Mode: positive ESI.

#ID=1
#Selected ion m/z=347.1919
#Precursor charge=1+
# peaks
70.066   18 (C4H8N+) / 72.081   98 (C4H10N+) /
74.060   23 (C3H8NO+) / 81.034   21 (C5H5O+) /
84.045   17 (C4H6NO+) / 84.081   19 (C5H10N+) /
86.097   82 (C5H12N+) / 101.071   22 (C4H9N2O+) /
102.055   21 (C4H8NO2+) / 116.071   13 (C5H10NO2+) /
120.066   36 / 129.102   22 (C6H13N2O+) /
130.050   19 (C5H8NO3+) / 133.061   22 (C4H9N2O3+) /
136.062   100 / 147.077   26 (C5H11N2O3+) /
173.129   69 (C8H17N2O2+) / 183.113   24 (C9H15N2O2+) /
187.144   76 (C9H19N2O2+) / 201.124   48 (C9H17N2O3+) /
215.139   29 (C10H19N2O3+) / 229.118   17 (C10H17N2O4+)
Annotation: C14H27N4O6+; most likely C14H26N4O6 as [M+H]+. No structure assigned. Retention 0.4 min.

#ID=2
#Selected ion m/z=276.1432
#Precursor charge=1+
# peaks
72.081   82 (C4H10N+) / 74.060   20 (C3H8NO+) /
86.060   21 (C4H8NO+) / 86.097   100 (C5H12N+) /
88.039   17 (C3H6NO2+) / 113.071   17 /
118.086   16 (C5H12NO2+) / 120.066   15 /
129.102   57 / 131.082   39 /
132.102   27 (C6H14NO2+) / 138.055   45 (C7H8NO2+) /
143.118   27 / 144.102   12 (C7H14NO2+) /
157.097   13 / 159.077   36 /
159.113   65 / 187.108   16 /
212.128   15 (C11H18NO3+ (loss of CH2O2 + H2O)) / 230.139   58 (C11H20NO4+ (loss of CH2O2)) /
258.132   44 (C12H20NO5+ (loss of H2O)) / 276.144   47 (C12H22NO6+ (precursor))
Annotation: Ion formula probably C12H22NO6+. A better scan would help confirm this. Retention 0.4 min.

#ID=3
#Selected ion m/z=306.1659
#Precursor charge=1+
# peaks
60.045   21 (C2H6NO+) / 72.081   70 (C4H10N+) /
84.081   22 (C5H10N+) / 86.097   100 (C5H12N+) /
114.055   19 (C5H8NO2+) / 116.071   32 (C5H10NO2+) /
118.086   34 (C5H12NO2+) / 129.102   56 (C6H13N2O+) /
132.102   51 (C6H14NO2+) / 143.082   19 (C6H11N2O2+) /
144.048   19 / 159.113   81 (C7H15N2O2+) /
161.092   20 (C6H13N2O3+) / 164.082   43 (C8H10N3O+) /
173.129   100 (C8H17N2O2+) / 174.039   42 (C6H8NO5+) /
175.108   48 (C7H15N2O3+) / 187.108   26 (C8H15N2O3+) /
189.087   26 (C7H13N2O4+) / 201.124   23 (C9H17N2O3+) /
207.113   25 (C11H15N2O2+ (loss of CH9NO4)) / 253.118   51 (C12H17N2O4+ (loss of 2 H2O + NH3))
Annotation: C12H24N3O6+; most likely C12H23N3O6 as [M+H]+. No structure assigned. A better scan would help confirm this. Retention 0.4 min.

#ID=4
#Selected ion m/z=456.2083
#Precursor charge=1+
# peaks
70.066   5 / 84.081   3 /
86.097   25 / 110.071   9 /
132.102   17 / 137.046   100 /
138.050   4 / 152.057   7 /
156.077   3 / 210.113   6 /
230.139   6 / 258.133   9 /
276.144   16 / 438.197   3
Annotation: C18H34NO12+; most likely C18H33NO12 as [M+H]+. No structure assigned. Retention 0.4 min.

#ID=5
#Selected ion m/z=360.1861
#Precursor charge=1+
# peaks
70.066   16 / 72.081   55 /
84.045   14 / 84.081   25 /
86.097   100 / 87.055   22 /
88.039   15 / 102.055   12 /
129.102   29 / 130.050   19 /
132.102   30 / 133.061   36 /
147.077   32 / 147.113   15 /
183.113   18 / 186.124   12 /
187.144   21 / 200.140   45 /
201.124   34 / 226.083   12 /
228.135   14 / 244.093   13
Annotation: Low-mass fragments fit 130.050 C5H8NO3+, 102.055 C4H8NO2+, 88.039 C3H6NO2+, 87.055 C3H7N2O+, 86.097 C5H12N+, 84.081 C5H10N+, 84.045 C4H6NO+, 72.081 C4H10N+, 70.066 C4H8N+. Often a marker: 86.097 (leucine or isoleucine immonium), 84.081 (lysine or pipecolate immonium), 70.066 (proline immonium); isomers are possible. Tentative formulas, best first: C14H26N5O6+ (100% of fragment height). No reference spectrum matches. Retention 0.4 min.

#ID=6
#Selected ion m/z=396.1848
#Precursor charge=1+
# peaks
57.034   6 (C3H5O+) / 73.029   14 (C3H5O2+) /
86.097   29 (C5H12N+) / 88.040   5 (C3H6NO2+) /
110.071   10 / 132.102   13 (C6H14NO2+) /
144.102   5 (C7H14NO2+) / 164.107   10 (C10H14NO+) /
182.118   6 (C10H16NO2+) / 200.128   44 (C10H18NO3+) /
201.132   5 / 210.113   6 (C11H16NO3+) /
218.139   15 (C10H20NO4+) / 228.123   20 (C11H18NO4+) /
230.139   6 (C11H20NO4+) / 246.134   100 (C11H20NO5+) /
247.137   12 / 264.144   4 (C11H22NO6+) /
311.160   19 / 332.170   5 (C15H26NO7+ (loss of CH2O2 + H2O)) /
359.182   8 / 378.176   12 (C16H28NO9+ (loss of H2O))
Annotation: C16H30NO10+; most likely C16H29NO10 as [M+H]+. No structure assigned. Retention 0.4 min.

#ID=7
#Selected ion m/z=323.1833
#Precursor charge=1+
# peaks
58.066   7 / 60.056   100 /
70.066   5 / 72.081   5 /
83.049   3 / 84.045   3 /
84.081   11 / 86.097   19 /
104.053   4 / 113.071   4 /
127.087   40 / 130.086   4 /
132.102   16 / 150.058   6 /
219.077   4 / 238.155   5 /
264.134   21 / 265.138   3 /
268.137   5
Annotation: Low-mass fragments fit 86.097 C5H12N+, 84.081 C5H10N+, 70.066 C4H8N+, 58.066 C3H8N+. Often a marker: 86.097 (leucine or isoleucine immonium); isomers are possible. No confident formula. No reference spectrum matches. Retention 0.4 min.

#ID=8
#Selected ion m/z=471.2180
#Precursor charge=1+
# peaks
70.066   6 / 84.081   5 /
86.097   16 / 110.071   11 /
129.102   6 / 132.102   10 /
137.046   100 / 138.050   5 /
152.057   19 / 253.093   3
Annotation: Low-mass fragments fit 86.097 C5H12N+, 70.066 C4H8N+. Often a marker: 86.097 (leucine or isoleucine immonium); isomers are possible. No confident formula. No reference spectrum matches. Retention 0.4 min.

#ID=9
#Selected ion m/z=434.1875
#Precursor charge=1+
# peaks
70.066   16 (C4H8N+) / 72.081   58 (C4H10N+) /
74.060   7 (C3H8NO+) / 84.081   8 (C5H10N+) /
86.097   22 (C5H12N+) / 110.071   7 (C5H8N3+) /
127.087   16 (C6H11N2O+) / 129.102   6 (C6H13N2O+) /
137.046   65 / 169.097   44 (C8H13N2O2+) /
173.129   5 (C8H17N2O2+) / 183.113   6 (C9H15N2O2+) /
189.087   5 (C7H13N2O4+) / 201.070   26 /
215.139   6 (C10H19N2O3+) / 217.082   9 (C9H17N2S2+) /
219.134   6 (C9H19N2O4+) / 272.142   5 (C12H22N3O2S+) /
306.130   5 / 323.157   12 (C12H27N4O2S2+) /
416.177   6 (C17H30N5O3S2+ (loss of H2O)) / 434.190   100 (C17H32N5O4S2+ (precursor))
Annotation: C17H32N5O4S2+; most likely C17H31N5O4S2 as [M+H]+. No structure assigned. A better scan would help confirm this. Retention 0.4 min.

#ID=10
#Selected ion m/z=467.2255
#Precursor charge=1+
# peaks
70.066   63 (C4H8N+) / 72.081   7 (C4H10N+) /
81.034   4 / 84.081   4 /
86.097   7 (C5H12N+) / 110.071   3 /
116.071   13 (C5H10NO2+) / 137.046   75 /
138.050   3 / 164.107   7 (C10H14NO+) /
210.113   6 (C11H16NO3+) / 215.139   100 (C10H19N2O3+) /
216.143   11
Annotation: Ion formula probably C19H35N2O11+. This ion alone may not settle the call. Retention 0.4 min.

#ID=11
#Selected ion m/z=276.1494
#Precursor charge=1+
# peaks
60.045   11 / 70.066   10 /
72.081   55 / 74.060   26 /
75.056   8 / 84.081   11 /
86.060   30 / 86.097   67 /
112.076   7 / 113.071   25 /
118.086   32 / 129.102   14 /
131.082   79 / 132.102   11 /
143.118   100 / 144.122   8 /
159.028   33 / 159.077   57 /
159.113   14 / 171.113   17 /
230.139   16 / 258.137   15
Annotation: Low-mass fragments fit 118.086 C5H12NO2+, 113.071 C5H9N2O+, 86.097 C5H12N+, 86.060 C4H8NO+, 84.081 C5H10N+, 75.056 C2H7N2O+, 74.060 C3H8NO+, 72.081 C4H10N+, 70.066 C4H8N+, 60.045 C2H6NO+. Often a marker: 86.097 (leucine or isoleucine immonium); isomers are possible. No confident formula. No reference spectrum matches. Retention 0.4 min.

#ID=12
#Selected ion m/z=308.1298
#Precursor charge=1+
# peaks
70.066   22 (C4H8N+) / 72.081   25 (C4H10N+) /
74.060   43 (C3H8NO+) / 84.081   35 (C5H10N+) /
86.097   69 (C5H12N+) / 97.029   30 (C5H5O2+) /
104.053   46 (C4H10NS+) / 113.071   39 (C5H9N2O+) /
122.071   22 (C6H8N3+) / 131.082   75 (C5H11N2O2+) /
133.032   22 (C5H9O2S+) / 136.062   44 /
150.059   100 (C5H12NO2S+) / 152.057   62 /
159.077   54 (C6H11N2O3+) / 164.082   44 (C8H10N3O+) /
244.118   54 (C11H18NO5+ (loss of H4N2S)) / 253.118   24 /
262.128   36 / 272.113   56 /
290.123   58 / 308.132   22
Annotation: Ion formula probably C11H22N3O5S+. A better scan would help confirm this. Retention 0.5 min.

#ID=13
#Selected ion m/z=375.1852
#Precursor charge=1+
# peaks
72.081   38 (C4H10N+) / 84.045   25 (C4H6NO+) /
84.081   15 (C5H10N+) / 86.097   100 (C5H12N+) /
101.071   11 (C4H9N2O+) / 102.055   11 (C4H8NO2+) /
118.086   15 (C5H12NO2+) / 129.066   12 (C5H9N2O2+) /
129.102   18 (C6H13N2O+) / 130.050   39 (C5H8NO3+) /
134.045   12 (C4H8NO4+) / 147.077   67 (C5H11N2O3+) /
183.113   13 (C9H15N2O2+) / 187.072   8 (C7H11N2O4+) /
197.129   8 (C10H17N2O2+) / 200.139   15 (C9H18N3O2+) /
201.124   26 (C9H17N2O3+) / 215.139   17 (C10H19N2O3+) /
229.118   11 (C10H17N2O4+) / 243.134   11 (C11H19N2O4+) /
245.077   9 (C9H13N2O6+) / 357.177   8 (C15H25N4O6+ (loss of H2O))
Annotation: [M+H]+ of C15H26N4O7; a weak lead is Leu-Asp-Gln, CC(C)CC(N)C(=O)NC(CC(=O)O)C(=O)NC(CCC(N)=O)C(=O)O or something close to it. Class: Polypeptides. Retention 0.5 min.
Candidates for C15H26N4O7 [M+H]+, with the chance of each: Leu-Asp-Gln, CC(C)CC(N)C(=O)NC(CC(=O)O)C(=O)NC(CCC(N)=O)C(=O)O 0.16; something else 0.84

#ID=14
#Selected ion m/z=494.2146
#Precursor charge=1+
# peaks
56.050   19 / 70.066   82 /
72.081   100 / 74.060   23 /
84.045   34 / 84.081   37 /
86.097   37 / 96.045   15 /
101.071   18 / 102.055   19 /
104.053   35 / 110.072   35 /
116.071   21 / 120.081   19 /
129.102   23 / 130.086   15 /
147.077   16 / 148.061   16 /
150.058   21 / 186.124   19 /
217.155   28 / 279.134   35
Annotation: Low-mass fragments fit 116.071 C5H10NO2+, 102.055 C4H8NO2+, 101.071 C4H9N2O+, 86.097 C5H12N+, 84.081 C5H10N+, 84.045 C4H6NO+, 74.060 C3H8NO+, 72.081 C4H10N+, 70.066 C4H8N+, 56.050 C3H6N+. Often a marker: 86.097 (leucine or isoleucine immonium), 84.081 (lysine or pipecolate immonium), 84.045 (glutamate or glutamine fragment); isomers are possible. No confident formula. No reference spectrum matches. Retention 0.5 min.

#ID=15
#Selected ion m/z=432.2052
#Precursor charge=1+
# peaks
70.066   16 (C4H8N+) / 72.081   100 (C4H10N+) /
84.045   14 (C4H6NO+) / 84.081   10 (C5H10N+) /
86.097   61 (C5H12N+) / 101.071   11 (C4H9N2O+) /
102.055   10 (C4H8NO2+) / 110.071   8 (C5H8N3+) /
116.071   14 (C5H10NO2+) / 118.086   10 (C5H12NO2+) /
120.081   9 / 129.102   13 (C6H13N2O+) /
147.077   10 (C5H11N2O3+) / 159.077   8 (C6H11N2O3+) /
166.086   9 (C9H12NO2+) / 183.113   8 (C9H15N2O2+) /
187.072   14 (C7H11N2O4+) / 200.139   11 (C9H18N3O2+) /
201.087   10 (C8H13N2O4+) / 201.124   7 (C9H17N2O3+) /
215.139   15 (C10H19N2O3+) / 217.155   42 (C10H21N2O3+)
Annotation: Ion formula probably C17H30N5O8+. Retention 0.5 min.

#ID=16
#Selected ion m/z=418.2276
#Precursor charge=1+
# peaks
70.066   21 (C4H8N+) / 72.081   84 (C4H10N+) /
74.060   22 (C3H8NO+) / 84.045   13 (C4H6NO+) /
84.081   21 (C5H10N+) / 86.097   100 (C5H12N+) /
101.071   14 (C4H9N2O+) / 102.055   14 (C4H8NO2+) /
110.071   35 (C5H8N3+) / 116.071   19 (C5H10NO2+) /
118.086   13 (C5H12NO2+) / 147.077   16 (C5H11N2O3+) /
157.134   15 (C8H17N2O+) / 159.077   14 (C6H11N2O3+) /
173.092   14 (C7H13N2O3+) / 187.072   18 (C7H11N2O4+) /
187.144   14 (C9H19N2O2+) / 201.087   14 (C8H13N2O4+) /
201.124   15 (C9H17N2O3+) / 215.139   23 (C10H19N2O3+) /
217.155   22 (C10H21N2O3+) / 229.119   14 (C10H17N2O4+)
Annotation: Ion formula probably C17H32N5O7+. A better scan would help confirm this. Retention 0.6 min.

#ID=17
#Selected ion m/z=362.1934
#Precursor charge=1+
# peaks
70.066   10 (C4H8N+) / 72.081   6 (C4H10N+) /
74.060   9 (C3H8NO+) / 84.045   8 (C4H6NO+) /
86.035   4 / 86.097   100 (C5H12N+) /
87.100   6 / 101.071   6 (C4H9N2O+) /
102.055   14 (C4H8NO2+) / 120.066   27 /
148.061   4 / 187.144   30 (C9H19N2O2+) /
196.145   5 (C10H18N3O+) / 197.129   13 (C10H17N2O2+) /
201.124   9 (C9H17N2O3+) / 213.087   7 (C9H13N2O4+) /
215.139   39 (C10H19N2O3+) / 216.143   5 /
231.098   11 (C9H15N2O5+) / 242.150   4 (C11H20N3O3+) /
243.134   17 (C11H19N2O4+) / 326.171   6 (C15H24N3O5+ (loss of 2 H2O))
Annotation: [M+H]+ of C15H27N3O7; a weak lead is Leu-Thr-Glu, CC(C)CC(N)C(=O)NC(C(=O)NC(CCC(=O)O)C(=O)O)C(C)O or something close to it. Class: Polypeptides. Retention 0.6 min.
Candidates for C15H27N3O7 [M+H]+, with the chance of each: Leu-Glu-Thr, CC(C)CC(N)C(=O)NC(CCC(=O)O)C(=O)NC(C(=O)O)C(C)O 0.09; Ile-Glu-Thr, CCC(C)C(N)C(=O)NC(CCC(=O)O)C(=O)NC(C(=O)O)C(C)O 0.05; Leu-Thr-Glu, CC(C)CC(N)C(=O)NC(C(=O)NC(CCC(=O)O)C(=O)O)C(C)O 0.04; something else 0.82

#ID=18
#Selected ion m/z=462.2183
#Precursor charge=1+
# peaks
70.066   11 (C4H8N+) / 72.081   22 (C4H10N+) /
74.060   18 (C3H8NO+) / 84.045   11 (C4H6NO+) /
86.097   100 (C5H12N+) / 102.055   14 (C4H8NO2+) /
118.086   11 (C5H12NO2+) / 126.091   11 (C7H12NO+) /
132.102   9 (C6H14NO2+) / 143.118   24 (C7H15N2O+) /
157.134   13 (C8H17N2O+) / 171.113   14 (C8H15N2O2+) /
173.129   16 (C8H17N2O2+) / 183.113   11 (C9H15N2O2+) /
185.129   9 (C9H17N2O2+) / 201.087   10 (C8H13N2O4+) /
201.124   19 (C9H17N2O3+) / 215.140   12 (C10H19N2O3+) /
217.082   21 (C8H13N2O5+) / 229.118   16 (C10H17N2O4+) /
230.077   13 (C8H12N3O5+) / 233.150   11 (C10H21N2O4+)
Annotation: Ion formula probably C18H32N5O9+. A better scan would help confirm this. Retention 0.6 min.

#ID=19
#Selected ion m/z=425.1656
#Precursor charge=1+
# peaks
70.066   23 (C4H8N+) / 72.081   17 (C4H10N+) /
84.045   53 (C4H6NO+) / 84.081   31 (C5H10N+) /
86.097   23 (C5H12N+) / 87.055   22 (C3H7N2O+) /
88.039   24 (C3H6NO2+) / 102.055   69 (C4H8NO2+) /
110.071   29 (C5H8N3+) / 120.081   28 /
136.076   100 (C8H10NO+) / 156.077   20 (C6H10N3O2+) /
157.061   18 (C6H9N2O3+) / 165.055   47 (C9H9O3+) /
181.061   58 (C8H9N2O3+) / 182.081   84 (C9H12NO3+) /
199.072   40 (C8H11N2O4+) / 216.098   38 (C8H14N3O4+) /
217.082   80 (C8H13N2O5+) / 226.083   30 (C9H12N3O4+) /
244.093   41 (C9H14N3O5+) / 245.076   42 (C9H13N2O6+)
Annotation: [M+H]+ of C18H24N4O8; a weak lead is Asn-Glu-Tyr, NC(=O)CC(N)C(=O)NC(CCC(=O)O)C(=O)NC(Cc1ccc(O)cc1)C(=O)O or something close to it. Retention 0.6 min.
Candidates for C18H24N4O8 [M+H]+, with the chance of each: Asn-Glu-Tyr, NC(=O)CC(N)C(=O)NC(CCC(=O)O)C(=O)NC(Cc1ccc(O)cc1)C(=O)O 0.39; something else 0.61

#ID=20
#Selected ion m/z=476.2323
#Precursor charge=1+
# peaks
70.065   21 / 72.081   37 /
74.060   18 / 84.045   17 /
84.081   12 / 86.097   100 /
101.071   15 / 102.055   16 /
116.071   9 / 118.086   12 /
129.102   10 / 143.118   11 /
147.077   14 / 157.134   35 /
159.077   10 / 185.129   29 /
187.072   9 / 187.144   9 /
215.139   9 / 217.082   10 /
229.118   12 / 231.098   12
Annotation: Low-mass fragments fit 118.086 C5H12NO2+, 116.071 C5H10NO2+, 102.055 C4H8NO2+, 101.071 C4H9N2O+, 86.097 C5H12N+, 84.081 C5H10N+, 84.045 C4H6NO+, 74.060 C3H8NO+, 72.081 C4H10N+, 70.065 C4H8N+. Often a marker: 86.097 (leucine or isoleucine immonium), 84.045 (glutamate or glutamine fragment), 70.065 (proline immonium); isomers are possible. No confident formula. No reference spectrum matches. Retention 0.6 min.

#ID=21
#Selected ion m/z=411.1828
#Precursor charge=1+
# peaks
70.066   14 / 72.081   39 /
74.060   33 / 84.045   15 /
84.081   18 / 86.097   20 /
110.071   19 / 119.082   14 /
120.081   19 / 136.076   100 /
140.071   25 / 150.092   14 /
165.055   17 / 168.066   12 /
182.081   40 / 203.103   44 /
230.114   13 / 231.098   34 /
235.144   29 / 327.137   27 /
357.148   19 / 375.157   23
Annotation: Low-mass fragments fit 86.097 C5H12N+, 84.081 C5H10N+, 84.045 C4H6NO+, 74.060 C3H8NO+, 72.081 C4H10N+, 70.066 C4H8N+. Often a marker: 86.097 (leucine or isoleucine immonium), 84.081 (lysine or pipecolate immonium); isomers are possible. No confident formula. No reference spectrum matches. Retention 0.6 min.

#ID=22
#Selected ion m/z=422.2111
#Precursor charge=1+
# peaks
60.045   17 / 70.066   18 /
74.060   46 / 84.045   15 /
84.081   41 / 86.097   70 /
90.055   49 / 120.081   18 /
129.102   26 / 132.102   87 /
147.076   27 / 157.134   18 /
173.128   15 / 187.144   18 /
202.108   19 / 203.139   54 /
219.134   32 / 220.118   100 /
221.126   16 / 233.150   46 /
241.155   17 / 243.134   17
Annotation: Low-mass fragments fit 90.055 C3H8NO2+, 86.097 C5H12N+, 84.081 C5H10N+, 84.045 C4H6NO+, 74.060 C3H8NO+, 70.066 C4H8N+, 60.045 C2H6NO+. Often a marker: 86.097 (leucine or isoleucine immonium), 84.081 (lysine or pipecolate immonium), 84.045 (glutamate or glutamine fragment); isomers are possible. No confident formula. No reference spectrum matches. Retention 0.6 min.

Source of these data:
Source: Mus musculus
Instrument: Q Exactive
Preparation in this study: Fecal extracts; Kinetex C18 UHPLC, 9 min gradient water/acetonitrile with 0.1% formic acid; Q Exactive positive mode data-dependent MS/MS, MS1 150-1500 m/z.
Material: feces
Method: C18 UHPLC, Q Exactive, positive mode
Strain: C57BL/6N
Title: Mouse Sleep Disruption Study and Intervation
